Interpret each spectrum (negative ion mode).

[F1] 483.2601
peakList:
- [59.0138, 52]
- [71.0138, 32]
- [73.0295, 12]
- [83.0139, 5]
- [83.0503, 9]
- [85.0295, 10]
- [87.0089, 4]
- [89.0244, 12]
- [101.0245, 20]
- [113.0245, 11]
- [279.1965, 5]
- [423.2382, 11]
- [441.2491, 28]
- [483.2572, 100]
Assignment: Fragments with one fitting formula: 101.0245 C4H5O3-, 71.0138 C3H3O2-, 59.0138 C2H3O2-. Energy setting: 27.5.

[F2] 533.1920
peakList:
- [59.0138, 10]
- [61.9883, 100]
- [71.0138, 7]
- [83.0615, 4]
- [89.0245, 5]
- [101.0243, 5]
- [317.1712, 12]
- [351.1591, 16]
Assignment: Fragments with one fitting formula: 89.0245 C3H5O3-, 71.0138 C3H3O2-, 59.0138 C2H3O2-. Energy setting: 27.5.

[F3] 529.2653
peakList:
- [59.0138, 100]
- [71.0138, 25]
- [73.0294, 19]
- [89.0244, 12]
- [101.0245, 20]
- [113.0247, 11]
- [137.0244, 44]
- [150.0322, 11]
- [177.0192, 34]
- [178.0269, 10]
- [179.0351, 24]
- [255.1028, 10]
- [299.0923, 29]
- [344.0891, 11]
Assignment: Ion formula probably C26H41O11-. Energy setting: 27.5.

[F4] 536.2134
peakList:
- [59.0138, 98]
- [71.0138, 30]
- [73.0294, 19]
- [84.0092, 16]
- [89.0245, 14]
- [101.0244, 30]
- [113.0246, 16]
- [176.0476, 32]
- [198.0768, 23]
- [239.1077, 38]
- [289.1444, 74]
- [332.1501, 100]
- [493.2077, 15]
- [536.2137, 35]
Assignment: Losses from the precursor: HNCO to 493.2077. Fragments with one fitting formula: 101.0244 C4H5O3-, 71.0138 C3H3O2-, 59.0138 C2H3O2-. Energy setting: 27.5.

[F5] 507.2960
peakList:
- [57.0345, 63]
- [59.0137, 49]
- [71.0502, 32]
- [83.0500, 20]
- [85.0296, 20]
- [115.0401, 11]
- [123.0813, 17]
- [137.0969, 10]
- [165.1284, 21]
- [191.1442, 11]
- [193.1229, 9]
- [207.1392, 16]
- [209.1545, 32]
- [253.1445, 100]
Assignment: Assigned ions: 253.1445 C14H21O4-, 209.1545 C13H21O2-, 165.1284 C11H17O-, 71.0502 C4H7O-, 59.0137 C2H3O2-, 57.0345 C3H5O-. Ion formula probably C28H43O8-. Energy setting: 27.5.

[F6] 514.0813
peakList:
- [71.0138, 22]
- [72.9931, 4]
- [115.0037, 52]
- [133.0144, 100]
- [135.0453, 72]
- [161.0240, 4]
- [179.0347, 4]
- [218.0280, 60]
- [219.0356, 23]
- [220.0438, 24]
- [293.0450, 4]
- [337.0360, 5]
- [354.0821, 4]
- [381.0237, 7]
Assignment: Fragments with one fitting formula: 115.0037 C4H3O4-, 71.0138 C3H3O2-. Energy setting: 27.5.

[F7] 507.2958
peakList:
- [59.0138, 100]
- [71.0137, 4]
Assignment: Ion C28H43O8-, likely [M-H]- of C28H44O8; structure open. Class: Prenol lipids. Energy setting: 27.5.

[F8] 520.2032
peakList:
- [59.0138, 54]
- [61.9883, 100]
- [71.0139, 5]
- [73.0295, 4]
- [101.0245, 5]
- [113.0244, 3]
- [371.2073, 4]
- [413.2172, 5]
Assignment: Fragments with one fitting formula: 71.0139 C3H3O2-, 59.0138 C2H3O2-. Energy setting: 27.5.

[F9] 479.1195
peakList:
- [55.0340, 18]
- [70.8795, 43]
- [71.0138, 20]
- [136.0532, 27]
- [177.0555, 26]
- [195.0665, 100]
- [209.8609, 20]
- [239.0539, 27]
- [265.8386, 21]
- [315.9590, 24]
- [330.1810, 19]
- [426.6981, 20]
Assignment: Fragments: 195.0665 C10H11O4-, 177.0555 C10H9O3-, 71.0138 C3H3O2-. Ion formula probably C22H23O12-. Energy setting: 27.5.

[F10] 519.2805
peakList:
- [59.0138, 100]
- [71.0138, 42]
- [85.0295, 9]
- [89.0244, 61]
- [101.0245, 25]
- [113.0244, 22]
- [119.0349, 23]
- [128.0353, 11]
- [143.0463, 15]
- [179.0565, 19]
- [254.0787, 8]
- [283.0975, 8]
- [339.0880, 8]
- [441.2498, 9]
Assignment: Ion formula probably C25H43O11-. Energy setting: 27.5.

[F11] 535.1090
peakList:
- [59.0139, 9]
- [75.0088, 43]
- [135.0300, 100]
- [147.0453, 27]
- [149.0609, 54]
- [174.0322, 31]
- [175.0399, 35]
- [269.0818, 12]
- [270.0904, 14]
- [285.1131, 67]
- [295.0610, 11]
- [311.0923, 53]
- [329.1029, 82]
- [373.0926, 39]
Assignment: Ion formula probably C24H23O14-. Energy setting: 27.5.

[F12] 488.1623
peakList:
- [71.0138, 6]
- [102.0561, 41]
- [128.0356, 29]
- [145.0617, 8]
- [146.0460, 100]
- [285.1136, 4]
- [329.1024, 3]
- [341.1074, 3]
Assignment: Fragments with one fitting formula: 146.0460 C5H8NO4-, 128.0356 C5H6NO3-, 102.0561 C4H8NO2-. Ranked ion formulas (unconfirmed): C27H23FN3O5- (83% of fragment height). Energy setting: 27.5.

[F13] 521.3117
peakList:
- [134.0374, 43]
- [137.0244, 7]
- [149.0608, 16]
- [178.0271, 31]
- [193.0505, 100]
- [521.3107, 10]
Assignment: Main product ions: 193.0505 C10H9O4-, 149.0608 C9H9O2-, 137.0244 C7H5O3-. Ion C29H45O8-, likely [M-H]- of C29H46O8; structure open. Energy setting: 27.5.

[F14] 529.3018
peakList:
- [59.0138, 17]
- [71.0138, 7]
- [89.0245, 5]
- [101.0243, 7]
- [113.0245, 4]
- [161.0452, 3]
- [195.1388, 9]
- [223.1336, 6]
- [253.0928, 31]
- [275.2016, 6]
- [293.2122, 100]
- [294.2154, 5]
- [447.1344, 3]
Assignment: A weak lead: MGMG 18:3;O, C27H46O10, [M-H]-. Energy setting: 27.5.

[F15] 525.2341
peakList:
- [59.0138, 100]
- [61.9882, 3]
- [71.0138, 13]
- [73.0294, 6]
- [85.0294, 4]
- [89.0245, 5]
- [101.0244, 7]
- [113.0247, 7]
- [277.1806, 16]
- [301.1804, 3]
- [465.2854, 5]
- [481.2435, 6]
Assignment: Ion formula probably C26H37O11-. Energy setting: 27.5.

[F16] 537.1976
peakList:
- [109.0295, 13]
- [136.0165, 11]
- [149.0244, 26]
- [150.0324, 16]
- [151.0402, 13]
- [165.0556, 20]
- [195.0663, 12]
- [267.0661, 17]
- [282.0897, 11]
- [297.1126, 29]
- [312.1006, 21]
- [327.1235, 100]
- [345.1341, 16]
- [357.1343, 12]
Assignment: Losses from the precursor: C6H12O6 to 357.1343. Main product ions: 267.0661 C16H11O4-, 165.0556 C9H9O3-, 149.0244 C8H5O3-. Composition C26H33O12-; not identified further. Class: Lignan glycosides. Energy setting: 27.5.

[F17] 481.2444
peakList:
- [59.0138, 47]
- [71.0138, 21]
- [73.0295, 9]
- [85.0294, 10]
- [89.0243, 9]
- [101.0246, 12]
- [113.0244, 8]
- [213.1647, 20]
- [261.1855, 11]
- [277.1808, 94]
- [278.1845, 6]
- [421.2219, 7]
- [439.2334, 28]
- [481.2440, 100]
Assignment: Ion formula probably C25H37O9-. This spectrum alone may not be enough to confirm it. Energy setting: 27.5.

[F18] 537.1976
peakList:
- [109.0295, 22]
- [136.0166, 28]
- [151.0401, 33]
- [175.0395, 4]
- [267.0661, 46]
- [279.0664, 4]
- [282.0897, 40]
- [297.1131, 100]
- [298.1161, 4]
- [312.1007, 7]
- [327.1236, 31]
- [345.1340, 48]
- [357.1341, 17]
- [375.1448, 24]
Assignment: Losses from the precursor: C6H10O5 to 375.1448, C6H12O6 to 357.1341. Fragment formulas: 297.1131 C18H17O4-, 267.0661 C16H11O4-. Tentatively COc1cc(C2OCC(C(O)c3ccc(OC4OC(CO)C(O)C(O)C4O)c(OC)c3)C2CO)ccc1O or a related isomer (C26H34O12, [M-H]-). Class: Lignan glycosides. Energy setting: 27.5.
Possible structures for C26H34O12 [M-H]- (probability): COc1cc(C(O)C2COC(c3ccc(OC4OC(CO)C(O)C(O)C4O)c(OC)c3)C2CO)ccc1O 0.30; COc1cc(C2OCC(C(O)c3ccc(OC4OC(CO)C(O)C(O)C4O)c(OC)c3)C2CO)ccc1O 0.15; olivil 4-O-glucopyranoside, COc1cc(CC2(O)COC(c3ccc(OC4OC(CO)C(O)C(O)C4O)c(OC)c3)C2CO)ccc1O 0.03; none of these 0.52

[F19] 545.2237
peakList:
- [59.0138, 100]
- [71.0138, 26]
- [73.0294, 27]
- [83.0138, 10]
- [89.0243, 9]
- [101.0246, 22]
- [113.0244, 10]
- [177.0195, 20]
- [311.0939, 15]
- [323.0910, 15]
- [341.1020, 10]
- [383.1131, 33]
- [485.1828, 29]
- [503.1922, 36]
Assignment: Main product ions: 101.0246 C4H5O3-, 73.0294 C3H5O2-, 71.0138 C3H3O2-, 59.0138 C2H3O2-. Ion formula probably C25H37O13-. Energy setting: 27.5.

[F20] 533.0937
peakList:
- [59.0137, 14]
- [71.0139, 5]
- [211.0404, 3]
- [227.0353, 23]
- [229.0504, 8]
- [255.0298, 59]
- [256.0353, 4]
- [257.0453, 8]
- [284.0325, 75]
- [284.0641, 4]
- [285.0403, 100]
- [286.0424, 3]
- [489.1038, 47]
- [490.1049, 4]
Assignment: Losses from the precursor: CO2 to 489.1038. Assigned ions: 489.1038 C23H21O12-, 285.0403 C15H9O6-, 257.0453 C14H9O5-, 229.0504 C13H9O4-, 227.0353 C13H7O4-, 59.0137 C2H3O2-. Tentatively UNII-Y21Y84KXUM, O=C(O)CC(=O)OCC1OC(Oc2c(-c3ccc(O)cc3)oc3cc(O)cc(O)c3c2=O)C(O)C(O)C1O or a related isomer (C24H22O14, [M-H]-). Class: Flavonoids. Energy setting: 27.5.
Possible structures for C24H22O14 [M-H]- (probability): UNII-Y21Y84KXUM, O=C(O)CC(=O)OCC1OC(Oc2c(-c3ccc(O)cc3)oc3cc(O)cc(O)c3c2=O)C(O)C(O)C1O 0.35; O=C(O)CC(=O)OC1C(CO)OC(Oc2c(-c3ccc(O)cc3)oc3cc(O)cc(O)c3c2=O)C(O)C1O 0.08; O=C(O)CC(=O)OC1C(O)C(CO)OC(Oc2c(-c3ccc(O)cc3)oc3cc(O)cc(O)c3c2=O)C1O 0.07; none of these 0.50

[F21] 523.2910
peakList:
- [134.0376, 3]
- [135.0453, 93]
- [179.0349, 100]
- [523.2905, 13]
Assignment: Ranked ion formulas (unconfirmed): C28H43O9- (88% of fragment height). Top candidate: [M-H]- of C28H44O9. If C28H43O9-: peaks explained: 179.0349 C9H7O4-, 135.0453 C8H7O2-. Energy setting: 27.5.

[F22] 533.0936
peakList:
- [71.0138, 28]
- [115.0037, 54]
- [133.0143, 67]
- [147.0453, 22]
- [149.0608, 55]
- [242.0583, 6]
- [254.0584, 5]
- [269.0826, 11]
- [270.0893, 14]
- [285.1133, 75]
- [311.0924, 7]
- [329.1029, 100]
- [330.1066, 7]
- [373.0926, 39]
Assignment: Assigned ions: 329.1029 C18H17O6-, 285.1133 C17H17O4-. Ion formula probably C24H21O14-. Energy setting: 27.5.

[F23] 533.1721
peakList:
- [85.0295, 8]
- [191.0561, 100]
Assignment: Ion formula probably C19H33O17-. Energy setting: 27.5.

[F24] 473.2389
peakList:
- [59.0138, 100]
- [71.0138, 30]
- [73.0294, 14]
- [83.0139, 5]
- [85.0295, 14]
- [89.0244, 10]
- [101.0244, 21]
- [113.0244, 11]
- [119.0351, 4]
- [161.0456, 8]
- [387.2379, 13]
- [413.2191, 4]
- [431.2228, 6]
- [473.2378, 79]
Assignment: Ion C23H37O10-, likely [M-H]- of C23H38O10; structure open. Class: Prenol lipids. Energy setting: 27.5.

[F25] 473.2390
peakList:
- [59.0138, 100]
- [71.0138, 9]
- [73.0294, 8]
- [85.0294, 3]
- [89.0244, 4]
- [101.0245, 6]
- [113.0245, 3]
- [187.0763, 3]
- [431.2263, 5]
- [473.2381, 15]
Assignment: Ion C23H37O10-, likely [M-H]- of C23H38O10; structure open. Class: Prenol lipids. Energy setting: 27.5.

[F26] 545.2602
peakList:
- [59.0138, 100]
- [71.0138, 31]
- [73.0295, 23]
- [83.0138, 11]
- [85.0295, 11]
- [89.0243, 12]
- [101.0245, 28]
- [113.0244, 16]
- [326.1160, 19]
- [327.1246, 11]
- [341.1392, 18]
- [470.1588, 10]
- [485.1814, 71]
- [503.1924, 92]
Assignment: Peaks explained: 113.0244 C5H5O3-, 101.0245 C4H5O3-, 89.0243 C3H5O3-, 73.0295 C3H5O2-, 71.0138 C3H3O2-, 59.0138 C2H3O2-. Ion formula probably C26H41O12-. Energy setting: 27.5.

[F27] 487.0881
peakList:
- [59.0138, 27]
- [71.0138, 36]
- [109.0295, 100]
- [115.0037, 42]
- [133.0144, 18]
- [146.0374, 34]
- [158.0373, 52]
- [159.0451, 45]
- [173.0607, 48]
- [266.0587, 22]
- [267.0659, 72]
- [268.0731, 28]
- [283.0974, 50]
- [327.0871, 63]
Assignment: Ion formula probably C23H19O12-. Energy setting: 27.5.

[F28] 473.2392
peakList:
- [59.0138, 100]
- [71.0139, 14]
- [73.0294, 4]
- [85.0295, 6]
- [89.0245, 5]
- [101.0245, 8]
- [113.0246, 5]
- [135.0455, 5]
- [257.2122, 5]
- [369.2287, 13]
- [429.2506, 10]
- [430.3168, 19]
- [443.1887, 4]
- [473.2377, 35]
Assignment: Losses from the precursor: CO2 to 429.2506. Ion C23H37O10-, likely [M-H]- of C23H38O10; structure open. Energy setting: 27.5.

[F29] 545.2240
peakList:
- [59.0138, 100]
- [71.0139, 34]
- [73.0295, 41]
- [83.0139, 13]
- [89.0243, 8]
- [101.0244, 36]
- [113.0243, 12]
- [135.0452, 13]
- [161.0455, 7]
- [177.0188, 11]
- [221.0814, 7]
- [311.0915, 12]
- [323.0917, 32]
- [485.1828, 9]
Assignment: Fragments with one fitting formula: 101.0244 C4H5O3-, 73.0295 C3H5O2-, 59.0138 C2H3O2-. Energy setting: 27.5.

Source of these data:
Organism listed for the study: Adiantum capillus-veneris
Mass spectrometer: Q Exactive
Data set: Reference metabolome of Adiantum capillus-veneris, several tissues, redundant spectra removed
